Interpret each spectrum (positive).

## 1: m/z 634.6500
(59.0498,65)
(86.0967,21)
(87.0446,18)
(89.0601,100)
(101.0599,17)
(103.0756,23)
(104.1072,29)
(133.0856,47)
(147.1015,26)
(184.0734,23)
Fragments with one fitting formula: 104.1072 C5H14NO+, 89.0601 C4H9O2+, 87.0446 C4H7O2+, 86.0967 C5H12N+, 59.0498 C3H7O+. Often a marker: 104.1072 (choline), 89.0601 (polyethylene glycol unit); isomers are possible. No confident formula. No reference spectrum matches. Eluted at 4.5 min.

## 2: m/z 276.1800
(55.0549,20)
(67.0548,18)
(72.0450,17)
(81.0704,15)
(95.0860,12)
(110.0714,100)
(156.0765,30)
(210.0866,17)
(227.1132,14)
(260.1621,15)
Fragments with one fitting formula: 95.0860 C7H11+, 81.0704 C6H9+, 72.0450 C3H6NO+, 67.0548 C5H7+, 55.0549 C4H7+. No confident formula. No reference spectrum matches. Eluted at 4.5 min.

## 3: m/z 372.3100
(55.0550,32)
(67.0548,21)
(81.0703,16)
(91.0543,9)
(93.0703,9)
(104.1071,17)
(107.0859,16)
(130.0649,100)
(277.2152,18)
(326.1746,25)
Ion formula probably C21H42NO4+. A better scan would help confirm this. Confidence 0.75. Eluted at 4.5 min.
Peaks: 277.2152 = C18H29O2+ (C3H13NO2 lost); 130.0649 = C9H8N+; 107.0859 = C8H11+; 104.1071 = C5H14NO+; 93.0703 = C7H9+; 91.0543 = C7H7+; 81.0703 = C6H9+; 67.0548 = C5H7+; 55.0550 = C4H7+

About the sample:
Organism or sample type: Papio
Mass spectrometer: Q Exactive
Preparation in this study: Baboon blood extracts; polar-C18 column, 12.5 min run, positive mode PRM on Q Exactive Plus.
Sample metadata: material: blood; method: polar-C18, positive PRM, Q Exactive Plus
Project: Massive UTEP BB Pos PRM 04192019
Accession: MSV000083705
